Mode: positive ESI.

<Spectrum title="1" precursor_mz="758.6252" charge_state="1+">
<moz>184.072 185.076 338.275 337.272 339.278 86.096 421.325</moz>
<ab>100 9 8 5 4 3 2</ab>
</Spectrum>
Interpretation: Lipid SM 38:2;O2 (C43H85N2O6P, [M+H]+); chains and positions are not fixed. The selected precursor is its M+1 isotope peak. Confidence 0.91. The spectrum may be mixed. RT = 750 s Collision energy 27.

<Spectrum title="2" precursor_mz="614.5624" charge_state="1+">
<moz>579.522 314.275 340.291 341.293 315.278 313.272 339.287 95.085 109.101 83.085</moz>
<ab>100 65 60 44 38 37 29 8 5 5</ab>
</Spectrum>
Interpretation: Tentative composition C37H74NO5+. The selected precursor is its M+2 isotope peak. Confidence 0.81. RT = 750 s Collision energy 27.

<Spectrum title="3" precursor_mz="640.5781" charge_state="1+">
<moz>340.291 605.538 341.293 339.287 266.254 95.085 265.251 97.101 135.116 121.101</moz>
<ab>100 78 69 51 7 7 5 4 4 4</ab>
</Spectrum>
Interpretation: The ion is C39H78NO5+. RT = 751 s Collision energy 27.

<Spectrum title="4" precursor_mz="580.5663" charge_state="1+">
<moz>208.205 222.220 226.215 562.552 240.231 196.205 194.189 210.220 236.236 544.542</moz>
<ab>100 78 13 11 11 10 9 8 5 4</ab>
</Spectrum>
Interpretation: Probably Cer 37:1;O2, C37H73NO3, as [M+H]+. Confidence 0.78. RT = 751 s Collision energy 27.
Peak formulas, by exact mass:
m/z 562.552 C37H72NO2+ (loss of H2O)
m/z 240.231 C15H30NO+
m/z 236.236 C16H30N+
m/z 226.215 C14H28NO+
m/z 222.220 C15H28N+
m/z 210.220 C14H28N+
m/z 208.205 C14H26N+
m/z 196.205 C13H26N+
m/z 194.189 C13H24N+

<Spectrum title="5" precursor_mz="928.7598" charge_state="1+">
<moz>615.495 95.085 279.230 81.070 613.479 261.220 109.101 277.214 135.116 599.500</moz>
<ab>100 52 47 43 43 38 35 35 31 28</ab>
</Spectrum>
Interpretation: Likely formula C57H98O8 ([M+NH4]+, ion C57H102NO8+). Class: Glycerolipids. Confidence 0.87. RT = 752 s Collision energy 27.
Peak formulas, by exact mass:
m/z 615.495 C39H67O5+
m/z 613.479 C39H65O5+
m/z 599.500 C39H67O4+
m/z 279.230 C18H31O2+
m/z 277.214 C18H29O2+
m/z 261.220 C18H29O+
m/z 135.116 C10H15+
m/z 109.101 C8H13+
m/z 95.085 C7H11+
m/z 81.070 C6H9+

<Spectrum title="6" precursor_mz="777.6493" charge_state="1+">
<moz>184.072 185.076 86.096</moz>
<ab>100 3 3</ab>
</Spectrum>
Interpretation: Tentatively the lipid PC O-35:1 (C43H86NO7P, [M+NH4]+). A better scan would help confirm this. Confidence 0.67. RT = 753 s Collision energy 27.
Peak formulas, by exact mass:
m/z 184.072 C5H15NO4P+

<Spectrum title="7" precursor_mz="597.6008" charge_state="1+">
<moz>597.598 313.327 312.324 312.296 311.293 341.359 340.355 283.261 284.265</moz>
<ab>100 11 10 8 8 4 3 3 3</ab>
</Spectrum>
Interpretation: The ion is C38H78NO3+. The selected precursor is its M+1 isotope peak. RT = 755 s Collision energy 27.

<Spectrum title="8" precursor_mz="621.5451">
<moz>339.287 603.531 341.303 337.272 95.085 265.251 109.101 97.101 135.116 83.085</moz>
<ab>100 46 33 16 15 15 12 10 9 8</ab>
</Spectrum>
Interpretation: Tentative composition C39H73O5+. RT = 756 s Collision energy 27.
Peak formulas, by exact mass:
m/z 603.531 C39H71O4+ (loss of H2O)
m/z 341.303 C21H41O3+
m/z 339.287 C21H39O3+
m/z 337.272 C21H37O3+
m/z 265.251 C18H33O+
m/z 135.116 C10H15+
m/z 109.101 C8H13+
m/z 97.101 C7H13+
m/z 95.085 C7H11+
m/z 83.085 C6H11+

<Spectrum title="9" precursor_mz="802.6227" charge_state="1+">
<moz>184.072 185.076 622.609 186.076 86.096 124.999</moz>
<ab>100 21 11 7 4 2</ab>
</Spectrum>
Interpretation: Tentative composition C45H87NO8P+. RT = 756 s Collision energy 27.

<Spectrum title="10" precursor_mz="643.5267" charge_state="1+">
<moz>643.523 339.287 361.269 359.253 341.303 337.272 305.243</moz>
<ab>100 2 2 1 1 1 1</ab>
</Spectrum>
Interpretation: Likely formula C39H72O5 ([M+Na]+, ion C39H72NaO5+). Class: Glycerolipids. Confidence 0.95. RT = 757 s Collision energy 27.
Peak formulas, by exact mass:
m/z 643.523 C39H72NaO5+ (precursor)
m/z 359.253 C21H36NaO3+
m/z 341.303 C21H41O3+

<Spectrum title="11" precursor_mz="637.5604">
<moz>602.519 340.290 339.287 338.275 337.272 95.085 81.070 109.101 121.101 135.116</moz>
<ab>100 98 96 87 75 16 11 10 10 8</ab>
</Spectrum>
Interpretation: Tentative composition C39H74NO5+. RT = 758 s Collision energy 27.

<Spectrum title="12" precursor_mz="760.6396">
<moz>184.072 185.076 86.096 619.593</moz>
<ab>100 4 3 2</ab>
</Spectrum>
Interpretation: Lipid SM 38:1;O2 (C43H87N2O6P, [M+H]+); chains and positions are not fixed. The selected precursor is its M+1 isotope peak. Confidence 0.93. The spectrum may be mixed. RT = 760 s Collision energy 27.

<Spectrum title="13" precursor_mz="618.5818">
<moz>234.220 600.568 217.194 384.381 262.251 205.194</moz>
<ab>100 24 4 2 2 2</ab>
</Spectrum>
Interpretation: Tentatively the lipid Cer 40:3;O2 (C40H75NO3, [M+H]+). Confidence 0.60. RT = 760 s Collision energy 27.
Peak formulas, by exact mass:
m/z 600.568 C40H74NO2+ (loss of H2O)
m/z 234.220 C16H28N+

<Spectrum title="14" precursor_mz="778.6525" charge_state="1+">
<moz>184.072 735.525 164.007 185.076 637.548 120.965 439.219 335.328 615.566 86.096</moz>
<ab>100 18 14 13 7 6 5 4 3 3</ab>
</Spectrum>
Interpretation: Tentatively the lipid PC O-35:1 (C43H86NO7P, [M+NH4]+). The selected precursor is its M+1 isotope peak. Confidence 0.65. RT = 760 s Collision energy 27.

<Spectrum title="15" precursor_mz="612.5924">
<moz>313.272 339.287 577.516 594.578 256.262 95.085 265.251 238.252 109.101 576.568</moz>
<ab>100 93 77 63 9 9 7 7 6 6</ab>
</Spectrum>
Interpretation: The ion is C38H78NO4+. Some main peaks are unassigned, so the spectrum may be mixed. The spectrum may be mixed. RT = 761 s Collision energy 27.

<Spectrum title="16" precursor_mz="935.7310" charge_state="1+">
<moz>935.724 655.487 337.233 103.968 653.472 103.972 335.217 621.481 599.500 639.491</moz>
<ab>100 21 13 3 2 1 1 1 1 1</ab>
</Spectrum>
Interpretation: Tentative composition C57H100NaO8+. RT = 761 s Collision energy 27.

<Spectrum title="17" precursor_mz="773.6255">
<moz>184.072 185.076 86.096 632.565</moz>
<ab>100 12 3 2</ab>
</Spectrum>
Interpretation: Probably SM 38:2;O3, C43H85N2O7P, as [M+H]+. Confidence 0.87. RT = 763 s Collision energy 27.
Peak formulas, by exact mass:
m/z 184.072 C5H15NO4P+

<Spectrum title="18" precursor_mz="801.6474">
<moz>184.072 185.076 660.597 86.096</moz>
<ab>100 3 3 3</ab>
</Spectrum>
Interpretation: Tentative composition C45H90N2O7P+. This ion alone may not settle the call. Confidence 0.62. RT = 765 s Collision energy 27.
Peak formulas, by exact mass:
m/z 184.072 C5H15NO4P+

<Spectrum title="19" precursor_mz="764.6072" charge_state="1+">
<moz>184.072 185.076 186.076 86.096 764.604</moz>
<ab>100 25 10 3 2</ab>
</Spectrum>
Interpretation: Probably PC 34:0, C42H84NO8P, as [M+H]+. The selected precursor is its M+2 isotope peak. Confidence 0.86. RT = 765 s Collision energy 27.

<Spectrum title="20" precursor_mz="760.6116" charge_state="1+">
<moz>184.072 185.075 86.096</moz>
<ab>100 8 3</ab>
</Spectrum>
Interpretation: Probably PE O-38:2, C43H84NO7P, as [M+H]+. The selected precursor is its M+2 isotope peak. Confidence 0.82. The spectrum may be mixed. RT = 765 s Collision energy 27.

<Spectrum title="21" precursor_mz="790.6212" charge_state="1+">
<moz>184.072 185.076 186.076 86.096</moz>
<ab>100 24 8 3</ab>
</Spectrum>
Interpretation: Tentatively the lipid PC 36:1 (C44H86NO8P, [M+H]+). The selected precursor is its M+2 isotope peak. Confidence 0.64. RT = 766 s Collision energy 27.

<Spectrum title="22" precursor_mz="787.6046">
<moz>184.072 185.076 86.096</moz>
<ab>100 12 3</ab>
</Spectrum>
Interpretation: The ion is C44H85NO8P+. Class: Glycerophospholipids. The selected precursor is its M+1 isotope peak. Confidence 0.95. RT = 766 s Collision energy 27.

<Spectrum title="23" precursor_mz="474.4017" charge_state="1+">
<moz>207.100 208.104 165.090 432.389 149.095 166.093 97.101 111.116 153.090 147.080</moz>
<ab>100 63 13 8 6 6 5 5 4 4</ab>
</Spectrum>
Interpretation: Tentatively alpha-TOCHOPHERYL ACETATE, CC(=O)Oc1c(C)c(C)c2c(c1C)CCC(C)(CCCC(C)CCCC(C)CCCC(C)C)O2 or a related isomer (C31H52O3, [M+H]+). Class: Prenol lipids. The selected precursor is its M+1 isotope peak. Confidence 0.66. RT = 767 s Collision energy 27.

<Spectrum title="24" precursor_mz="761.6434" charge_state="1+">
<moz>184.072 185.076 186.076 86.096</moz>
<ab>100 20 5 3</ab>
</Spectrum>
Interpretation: Probably SM 38:1;O2, C43H87N2O6P, as [M+H]+. The selected precursor is its M+2 isotope peak. Confidence 0.87. RT = 769 s Collision energy 27.

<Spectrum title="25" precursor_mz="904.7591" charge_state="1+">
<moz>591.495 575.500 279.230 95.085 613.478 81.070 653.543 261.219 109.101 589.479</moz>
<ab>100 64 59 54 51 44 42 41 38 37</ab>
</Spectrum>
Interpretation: Tentative composition C55H102NO8+. RT = 771 s Collision energy 27.
Peak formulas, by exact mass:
m/z 591.495 C37H67O5+
m/z 589.479 C37H65O5+
m/z 575.500 C37H67O4+
m/z 279.230 C18H31O2+
m/z 261.219 C18H29O+
m/z 109.101 C8H13+
m/z 95.085 C7H11+
m/z 81.070 C6H9+

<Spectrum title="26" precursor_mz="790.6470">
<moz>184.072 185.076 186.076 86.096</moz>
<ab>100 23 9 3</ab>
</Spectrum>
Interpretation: Probably PC O-36:2, C44H86NO7P, as [M+NH4]+. The selected precursor is its M+1 isotope peak. Confidence 0.73. The spectrum may be mixed. RT = 771 s Collision energy 27.

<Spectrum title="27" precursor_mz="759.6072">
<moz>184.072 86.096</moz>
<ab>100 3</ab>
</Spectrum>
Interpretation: Probably PE O-38:2, C43H84NO7P, as [M+H]+. The selected precursor is its M+1 isotope peak. Confidence 0.89. The spectrum may be mixed. RT = 773 s Collision energy 27.

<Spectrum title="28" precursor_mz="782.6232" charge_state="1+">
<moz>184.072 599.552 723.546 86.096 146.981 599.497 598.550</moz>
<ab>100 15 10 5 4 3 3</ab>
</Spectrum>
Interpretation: Tentative composition C43H87N2NaO6P+. Class: Sphingolipids. The selected precursor is its M+1 isotope peak. Confidence 0.88. The spectrum may be mixed. RT = 774 s Collision energy 27.

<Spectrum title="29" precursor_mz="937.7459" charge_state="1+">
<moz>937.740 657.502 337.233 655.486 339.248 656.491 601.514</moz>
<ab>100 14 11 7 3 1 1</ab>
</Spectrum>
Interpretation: Tentative composition C57H102NaO8+. RT = 774 s Collision energy 27.

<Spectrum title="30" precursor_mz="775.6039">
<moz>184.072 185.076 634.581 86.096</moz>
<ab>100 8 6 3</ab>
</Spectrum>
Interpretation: Tentative composition C42H84N2O8P+. This ion alone may not settle the call. Confidence 0.89. The spectrum may be mixed. RT = 774 s Collision energy 27.
Peak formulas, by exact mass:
m/z 184.072 C5H15NO4P+

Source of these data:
Organism or sample type: Helicoverpa armigera
Instrument: Thermo Fusion Tribrid Orbitrap
Study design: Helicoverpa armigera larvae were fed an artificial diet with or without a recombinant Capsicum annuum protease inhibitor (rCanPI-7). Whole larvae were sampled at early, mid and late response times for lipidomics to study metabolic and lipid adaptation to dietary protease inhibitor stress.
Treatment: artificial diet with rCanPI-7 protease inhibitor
Medium: artificial diet
Method: positive mode
Material: whole larvae
Time: mid response (12-24 h)
Study: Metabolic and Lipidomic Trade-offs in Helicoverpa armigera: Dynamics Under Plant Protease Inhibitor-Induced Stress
